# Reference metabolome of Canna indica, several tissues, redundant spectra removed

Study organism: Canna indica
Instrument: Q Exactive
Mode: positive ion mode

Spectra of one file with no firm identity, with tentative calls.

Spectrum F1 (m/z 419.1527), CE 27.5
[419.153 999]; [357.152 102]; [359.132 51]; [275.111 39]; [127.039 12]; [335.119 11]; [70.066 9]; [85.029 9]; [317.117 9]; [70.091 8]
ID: Ion C16H28NaO11+, likely [M+Na]+ of C16H28O11; structure open.

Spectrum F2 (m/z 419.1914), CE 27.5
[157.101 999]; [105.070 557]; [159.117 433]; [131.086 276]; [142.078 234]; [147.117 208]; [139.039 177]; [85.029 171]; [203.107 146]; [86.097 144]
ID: Fragments with one fitting formula: 159.117 C12H15+, 157.101 C12H13+, 147.117 C11H15+, 139.039 C7H7O3+, 131.086 C10H11+, 105.070 C8H9+, 86.097 C5H12N+, 85.029 C4H5O2+. Formula: undetermined. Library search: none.

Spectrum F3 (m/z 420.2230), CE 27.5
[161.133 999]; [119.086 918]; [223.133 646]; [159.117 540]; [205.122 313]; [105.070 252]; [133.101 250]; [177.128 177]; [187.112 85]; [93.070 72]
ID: Ion C19H34NO9+, likely [M+NH4]+ of C19H30O9; structure open. Confidence 0.88.
Assigned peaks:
223.133: C13H19O3+
205.122: C13H17O2+
187.112: C13H15O+
177.128: C12H17O+
161.133: C12H17+
159.117: C12H15+
133.101: C10H13+
119.086: C9H11+
105.070: C8H9+
93.070: C7H9+

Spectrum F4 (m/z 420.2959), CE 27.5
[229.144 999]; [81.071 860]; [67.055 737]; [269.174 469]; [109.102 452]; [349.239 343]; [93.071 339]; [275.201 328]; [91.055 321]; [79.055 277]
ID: Ion C21H42NO7+, likely [M+NH4]+ of C21H38O7; structure open. Confidence 0.80.
Assigned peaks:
349.239: C21H33O4+
275.201: C18H27O2+
229.144: C12H21O4+
109.102: C8H13+
93.071: C7H9+
91.055: C7H7+
81.071: C6H9+
79.055: C6H7+
67.055: C5H7+

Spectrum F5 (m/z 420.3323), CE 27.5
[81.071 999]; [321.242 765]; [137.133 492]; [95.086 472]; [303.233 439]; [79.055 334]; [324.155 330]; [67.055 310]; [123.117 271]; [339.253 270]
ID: Fragments with one fitting formula: 137.133 C10H17+, 123.117 C9H15+, 95.086 C7H11+, 79.055 C6H7+, 67.055 C5H7+. Formula: undetermined. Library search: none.

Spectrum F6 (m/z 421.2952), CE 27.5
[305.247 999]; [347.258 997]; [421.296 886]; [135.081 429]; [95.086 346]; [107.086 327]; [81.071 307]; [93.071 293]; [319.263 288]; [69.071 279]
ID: Ion formula C25H41O5+; adduct and structure open. Confidence 0.98.
Assigned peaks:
421.296: precursor
319.263: C21H35O2+
135.081: C9H11O+
107.086: C8H11+
95.086: C7H11+
93.071: C7H9+
81.071: C6H9+
69.071: C5H9+

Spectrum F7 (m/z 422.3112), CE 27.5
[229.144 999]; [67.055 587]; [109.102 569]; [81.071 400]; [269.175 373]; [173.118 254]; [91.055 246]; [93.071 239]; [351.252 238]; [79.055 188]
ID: Likely the lipid MG 18:1;O3 (C21H40O7, [M+NH4]+). Confidence 0.70.
Assigned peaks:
229.144: C12H21O4+
173.118: C9H17O3+
109.102: C8H13+
93.071: C7H9+
91.055: C7H7+
81.071: C6H9+
79.055: C6H7+
67.055: C5H7+

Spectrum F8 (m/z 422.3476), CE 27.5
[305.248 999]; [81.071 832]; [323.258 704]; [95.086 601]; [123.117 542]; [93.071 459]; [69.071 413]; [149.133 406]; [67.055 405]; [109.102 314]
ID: Best ion formula, uncertain: C22H48NO6+. This spectrum alone may not be enough to confirm it. Confidence 0.56.
Candidates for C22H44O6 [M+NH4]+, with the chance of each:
2-[2-[2-(2-dodecoxyethoxy)ethoxy]ethoxy]ethyl acetate, CCCCCCCCCCCCOCCOCCOCCOCCOC(C)=O, p=12%
methyl 3-[2-[2-(2-dodecoxyethoxy)ethoxy]ethoxy]propanoate, CCCCCCCCCCCCOCCOCCOCCOCCC(=O)OC, p=8%
none of these, p=80%
Assigned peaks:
323.258: C20H35O3+
305.248: C20H33O2+
149.133: C11H17+
123.117: C9H15+
109.102: C8H13+
95.086: C7H11+
93.071: C7H9+
81.071: C6H9+
69.071: C5H9+
67.055: C5H7+

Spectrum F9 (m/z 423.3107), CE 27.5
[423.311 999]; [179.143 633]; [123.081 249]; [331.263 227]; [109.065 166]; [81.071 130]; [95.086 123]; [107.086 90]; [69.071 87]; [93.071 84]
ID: Ion C25H43O5+, likely [M+H]+ of C25H42O5; structure open. Confidence 0.82.
Candidates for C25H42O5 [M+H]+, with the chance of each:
CCCCCc1oc(C=CCCCCCCCCC(=O)OCC(O)CO)c(C)c1C (in silico), p=16%
none of these, p=84%
Assigned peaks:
423.311: precursor
179.143: C12H19O+
123.081: C8H11O+
109.065: C7H9O+
107.086: C8H11+
95.086: C7H11+
93.071: C7H9+
81.071: C6H9+
69.071: C5H9+

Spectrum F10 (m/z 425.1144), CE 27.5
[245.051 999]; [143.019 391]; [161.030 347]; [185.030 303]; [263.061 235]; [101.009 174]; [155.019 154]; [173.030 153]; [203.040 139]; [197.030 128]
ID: Losses from the precursor: C6H10O5 to 263.061, C6H12O6 to 245.051, C12H20O10 to 101.009. Formula: undetermined. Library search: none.

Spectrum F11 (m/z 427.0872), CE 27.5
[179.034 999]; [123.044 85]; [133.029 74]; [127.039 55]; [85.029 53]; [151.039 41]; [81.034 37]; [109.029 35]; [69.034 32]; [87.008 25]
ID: Tentatively O=C(O)CC(=O)OCC1OC(Oc2cc3ccc(=O)oc3cc2O)C(O)C(O)C1O or a related isomer (C18H18O12, [M+H]+). Class: Coumarins and derivatives. Confidence 0.53.
Candidates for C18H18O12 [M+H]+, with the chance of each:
O=C(O)CC(=O)OCC1OC(Oc2cc3ccc(=O)oc3cc2O)C(O)C(O)C1O, p=16%
O=C(O)CC(=O)OCC1OC(Oc2c(O)ccc3ccc(=O)oc23)C(O)C(O)C1O (in silico), p=6%
O=C(O)CC(=O)OCC1OC(Oc2ccc3ccc(=O)oc3c2O)C(O)C(O)C1O (in silico), p=6%
none of these, p=72%
Assigned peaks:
179.034: C9H7O4+
151.039: C8H7O3+
133.029: C8H5O2+
127.039: C6H7O3+
123.044: C7H7O2+
85.029: C4H5O2+

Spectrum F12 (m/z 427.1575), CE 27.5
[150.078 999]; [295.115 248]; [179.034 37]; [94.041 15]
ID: Tentatively CC(O)C(NC(=O)N(C)c1ncnc2c1ncn2C1OC(CO)C(O)C1O)C(=O)O (C16H22N6O8, [M+H]+). Confidence 0.51.
Candidates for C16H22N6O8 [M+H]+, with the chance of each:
CC(O)C(NC(=O)N(C)c1ncnc2c1ncn2C1OC(CO)C(O)C1O)C(=O)O, p=51%
none of these, p=49%

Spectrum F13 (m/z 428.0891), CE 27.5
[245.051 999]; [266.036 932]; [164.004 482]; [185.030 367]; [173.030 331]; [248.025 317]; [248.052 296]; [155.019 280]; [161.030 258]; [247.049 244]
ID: Formula: undetermined. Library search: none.

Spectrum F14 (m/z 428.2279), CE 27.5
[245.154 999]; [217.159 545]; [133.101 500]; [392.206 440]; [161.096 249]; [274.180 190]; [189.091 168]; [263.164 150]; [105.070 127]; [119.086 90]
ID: Best ion formula, uncertain: C21H34NO8+. Confidence 0.85.
Assigned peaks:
274.180: C17H24NO2+
263.164: C16H23O3+
245.154: C16H21O2+
217.159: C15H21O+
189.091: C12H13O2+
161.096: C11H13O+
133.101: C10H13+
119.086: C9H11+
105.070: C8H9+

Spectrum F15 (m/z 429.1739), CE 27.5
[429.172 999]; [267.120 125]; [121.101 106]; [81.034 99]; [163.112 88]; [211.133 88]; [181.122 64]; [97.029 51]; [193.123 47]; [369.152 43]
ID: Fragments with one fitting formula: 163.112 C11H15O+, 121.101 C9H13+, 97.029 C5H5O2+, 81.034 C5H5O+. Formula: undetermined. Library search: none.

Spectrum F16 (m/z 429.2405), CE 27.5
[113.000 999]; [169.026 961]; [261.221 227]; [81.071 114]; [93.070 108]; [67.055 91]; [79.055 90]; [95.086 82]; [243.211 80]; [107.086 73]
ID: Tentative formulas, best first: C22H38O6P+, score 0.71. The first would be C22H37O6P as [M+H]+. Under C22H38O6P+: fragments: 261.221 C18H29O+, 243.211 C18H27+, 169.026 C4H10O5P+, 113.000 CH6O4P+, 107.086 C8H11+, 95.086 C7H11+, 93.070 C7H9+, 81.071 C6H9+, 79.055 C6H7+, 67.055 C5H7+. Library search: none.

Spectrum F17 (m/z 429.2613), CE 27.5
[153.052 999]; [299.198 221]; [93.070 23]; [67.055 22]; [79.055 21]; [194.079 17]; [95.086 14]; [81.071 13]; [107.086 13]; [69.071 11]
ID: Ion C24H38NaO5+, likely [M+Na]+ of C24H38O5; structure open. Confidence 0.80.
Assigned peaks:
299.198: C18H28NaO2+
153.052: C6H10NaO3+

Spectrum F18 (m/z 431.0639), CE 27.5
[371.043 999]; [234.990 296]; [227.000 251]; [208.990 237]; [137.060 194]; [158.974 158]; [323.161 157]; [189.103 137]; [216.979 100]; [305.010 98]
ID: Probably not a sample metabolite as such: iron adduct ion, FeC16H23O10+. Confidence 0.54.

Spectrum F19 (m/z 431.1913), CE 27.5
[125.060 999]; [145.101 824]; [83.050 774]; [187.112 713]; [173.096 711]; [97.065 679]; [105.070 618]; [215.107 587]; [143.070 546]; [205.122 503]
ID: Ion C20H31O10+, likely [M+H]+ of C20H30O10; structure open. Confidence 0.83.
Candidates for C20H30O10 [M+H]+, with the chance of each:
CC(C=CC(=O)O)=CC=CCC(OC1OC(CO)C(O)C(O)C1O)C(C)CC(=O)O, p=44%
none of these, p=56%
Assigned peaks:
215.107: C14H15O2+
205.122: C13H17O2+
187.112: C13H15O+
173.096: C12H13O+
145.101: C11H13+
143.070: C7H11O3+
125.060: C7H9O2+
105.070: C8H9+
97.065: C6H9O+
83.050: C5H7O+

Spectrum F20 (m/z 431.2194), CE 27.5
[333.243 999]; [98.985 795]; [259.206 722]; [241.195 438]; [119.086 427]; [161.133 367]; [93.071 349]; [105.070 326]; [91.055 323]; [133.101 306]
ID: Likely the lipid LPA 18:4 (C21H35O7P, [M+H]+). Confidence 0.80.
Assigned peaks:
333.243: C21H33O3+
259.206: C18H27O+
241.195: C18H25+
161.133: C12H17+
133.101: C10H13+
119.086: C9H11+
105.070: C8H9+
98.985: H4O4P+
93.071: C7H9+
91.055: C7H7+

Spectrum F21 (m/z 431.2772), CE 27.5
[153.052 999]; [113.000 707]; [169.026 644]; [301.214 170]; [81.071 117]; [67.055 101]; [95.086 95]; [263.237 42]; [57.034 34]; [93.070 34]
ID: Best ion formula, uncertain: C24H40NaO5+. This spectrum alone may not be enough to confirm it. Confidence 0.68.
Candidates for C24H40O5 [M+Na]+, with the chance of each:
CC(C(=O)OCCO)C1CCC2C3C(O)CC4CC(O)CCC4(C)C3CCC12C, p=11%
Haemulcholate, CC(C(O)CC(=O)O)C1CCC2C3C(O)CC4CC(O)CCC4(C)C3CCC12C, p=3%
none of these, p=86%
Assigned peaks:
301.214: C18H30NaO2+
153.052: C6H10NaO3+
95.086: C7H11+
81.071: C6H9+
67.055: C5H7+

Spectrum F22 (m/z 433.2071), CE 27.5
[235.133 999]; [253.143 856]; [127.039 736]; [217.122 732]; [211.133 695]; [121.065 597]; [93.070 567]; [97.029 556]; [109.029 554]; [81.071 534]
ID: Ion C20H33O10+, likely [M+H]+ of C20H32O10; structure open. Confidence 0.75.
Assigned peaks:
217.122: C14H17O2+
211.133: C12H19O3+
127.039: C6H7O3+
121.065: C8H9O+
109.029: C6H5O2+
97.029: C5H5O2+
93.070: C7H9+
81.071: C6H9+

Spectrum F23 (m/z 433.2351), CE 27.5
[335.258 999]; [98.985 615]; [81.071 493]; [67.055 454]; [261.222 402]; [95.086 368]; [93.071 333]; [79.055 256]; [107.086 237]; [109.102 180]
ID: Ion formula C21H38O7P+; adduct and structure open. Class: Glycerophospholipids. Confidence 1.00.
Assigned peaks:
261.222: C18H29O+
109.102: C8H13+
107.086: C8H11+
98.985: H4O4P+
95.086: C7H11+
93.071: C7H9+
81.071: C6H9+
79.055: C6H7+
67.055: C5H7+

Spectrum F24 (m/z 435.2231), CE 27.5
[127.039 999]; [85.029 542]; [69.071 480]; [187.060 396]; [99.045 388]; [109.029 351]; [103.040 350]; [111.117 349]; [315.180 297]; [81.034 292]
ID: Best ion formula, uncertain: C20H35O10+. Confidence 0.80.
Assigned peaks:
315.180: C16H27O6+
187.060: C8H11O5+
127.039: C6H7O3+
111.117: C8H15+
109.029: C6H5O2+
103.040: C4H7O3+
99.045: C5H7O2+
85.029: C4H5O2+
81.034: C5H5O+
69.071: C5H9+

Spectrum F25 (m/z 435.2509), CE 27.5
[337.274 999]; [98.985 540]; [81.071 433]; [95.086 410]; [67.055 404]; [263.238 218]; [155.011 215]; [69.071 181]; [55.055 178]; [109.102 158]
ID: Tentatively the lipid LPA 18:2 (C21H39O7P, [M+H]+). Confidence 0.51.
Assigned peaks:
337.274: C21H37O3+
263.238: C18H31O+
155.011: C3H8O5P+
109.102: C8H13+
98.985: H4O4P+
95.086: C7H11+
81.071: C6H9+
69.071: C5H9+
67.055: C5H7+
55.055: C4H7+

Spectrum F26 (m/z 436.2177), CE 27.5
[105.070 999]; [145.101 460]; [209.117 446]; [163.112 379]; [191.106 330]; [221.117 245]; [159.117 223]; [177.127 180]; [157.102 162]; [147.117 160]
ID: Best ion formula, uncertain: C19H34NO10+. Confidence 0.81.
Assigned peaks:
221.117: C13H17O3+
209.117: C12H17O3+
191.106: C12H15O2+
177.127: C12H17O+
163.112: C11H15O+
159.117: C12H15+
157.102: C12H13+
147.117: C11H15+
145.101: C11H13+
105.070: C8H9+

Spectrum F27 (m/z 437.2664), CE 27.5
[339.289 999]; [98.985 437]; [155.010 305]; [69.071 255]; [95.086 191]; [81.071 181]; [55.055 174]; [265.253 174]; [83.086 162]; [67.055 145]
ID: Ion formula C21H42O7P+; adduct and structure open. Class: Glycerophospholipids. Confidence 1.00.
Assigned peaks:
265.253: C18H33O+
155.010: C3H8O5P+
98.985: H4O4P+
95.086: C7H11+
83.086: C6H11+
81.071: C6H9+
69.071: C5H9+
67.055: C5H7+
55.055: C4H7+

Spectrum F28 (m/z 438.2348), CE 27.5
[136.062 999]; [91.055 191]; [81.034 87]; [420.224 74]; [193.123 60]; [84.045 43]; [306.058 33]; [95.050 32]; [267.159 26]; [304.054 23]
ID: Ion C20H32N5O6+, likely [M+H]+ of C20H31N5O6; structure open. Confidence 0.83.
Assigned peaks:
193.123: C12H17O2+
91.055: C7H7+
84.045: C4H6NO+
81.034: C5H5O+

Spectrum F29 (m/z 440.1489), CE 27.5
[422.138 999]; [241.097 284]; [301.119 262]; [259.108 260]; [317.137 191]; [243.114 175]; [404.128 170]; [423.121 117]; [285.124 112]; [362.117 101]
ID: Ion C19H26N3O7S+, likely [M+H]+ of C19H25N3O7S; structure open. Confidence 0.81.
Assigned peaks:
422.138: C19H24N3O6S+
404.128: C19H22N3O5S+
362.117: C17H20N3O4S+
317.137: C16H19N3O4+•
301.119: C16H17N2O4+
285.124: C16H17N2O3+
259.108: C14H15N2O3+
243.114: C14H15N2O2+
241.097: C14H13N2O2+

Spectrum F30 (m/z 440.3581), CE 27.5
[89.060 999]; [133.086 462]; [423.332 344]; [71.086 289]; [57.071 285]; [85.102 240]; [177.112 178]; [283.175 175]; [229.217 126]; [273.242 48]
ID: Tentatively CCCCCCCCCCOCCOCCOCCOCCOCCOCCO or a related isomer (C22H46O7, [M+NH4]+). Class: Organooxygen compounds. Confidence 0.64.
Candidates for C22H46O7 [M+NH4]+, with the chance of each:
CCCCCCCCCCOCCOCCOCCOCCOCCOCCO, p=64%
CC(C)CCCCCCCOCCOCCOCCOCCOCCOCCO, p=6%
none of these, p=30%
Assigned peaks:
283.175: C12H27O7+
229.217: C14H29O2+
177.112: C8H17O4+
133.086: C6H13O3+
89.060: C4H9O2+
85.102: C6H13+
71.086: C5H11+
57.071: C4H9+

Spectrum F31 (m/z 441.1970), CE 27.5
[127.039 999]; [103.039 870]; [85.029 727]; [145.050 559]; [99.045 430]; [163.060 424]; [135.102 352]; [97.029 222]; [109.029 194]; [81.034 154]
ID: Tentatively CC(OC(O)C(C)C)OC1OC(COC(=O)CC(C)(O)CC(=O)O)C(O)C(O)C1O or a related isomer (C18H32O12, [M+H]+). Class: Saccharolipids. Confidence 0.51.
Assigned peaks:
163.060: C6H11O5+
145.050: C6H9O4+
135.102: C6H15O3+
127.039: C6H7O3+
109.029: C6H5O2+
103.039: C4H7O3+
99.045: C5H7O2+
97.029: C5H5O2+
85.029: C4H5O2+
81.034: C5H5O+

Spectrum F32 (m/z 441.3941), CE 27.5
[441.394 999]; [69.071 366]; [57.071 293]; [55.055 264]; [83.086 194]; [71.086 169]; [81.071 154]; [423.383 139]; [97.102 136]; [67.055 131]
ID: Tentatively the lipid MG 24:1 (C27H52O4, [M+H]+). Confidence 0.59.
Assigned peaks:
441.394: precursor
97.102: C7H13+
83.086: C6H11+
81.071: C6H9+
71.086: C5H11+
69.071: C5H9+
67.055: C5H7+
57.071: C4H9+
55.055: C4H7+

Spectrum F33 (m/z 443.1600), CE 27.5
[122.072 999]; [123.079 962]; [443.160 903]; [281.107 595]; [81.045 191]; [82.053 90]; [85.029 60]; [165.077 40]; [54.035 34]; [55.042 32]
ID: Best ion formula, uncertain: C18H27N4O7S+. Confidence 0.67.
Candidates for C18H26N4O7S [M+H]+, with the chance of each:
Cc1ncc(Cn2c(C)c(CCOC3OC(CO)C(O)C(O)C3O)sc2=O)c(N)n1 (in silico), p=17%
none of these, p=83%
Assigned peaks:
443.160: precursor
281.107: C12H17N4O2S+
165.077: C7H9N4O+
123.079: C6H9N3+•
122.072: C6H8N3+
85.029: C4H5O2+
81.045: C4H5N2+

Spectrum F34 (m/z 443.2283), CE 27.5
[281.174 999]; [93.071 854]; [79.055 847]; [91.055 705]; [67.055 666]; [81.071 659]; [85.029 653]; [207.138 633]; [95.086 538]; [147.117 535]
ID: Ion formula C22H35O9+; adduct and structure open. Confidence 0.98.
Assigned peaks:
207.138: C13H19O2+
147.117: C11H15+
95.086: C7H11+
93.071: C7H9+
91.055: C7H7+
85.029: C4H5O2+
81.071: C6H9+
79.055: C6H7+
67.055: C5H7+
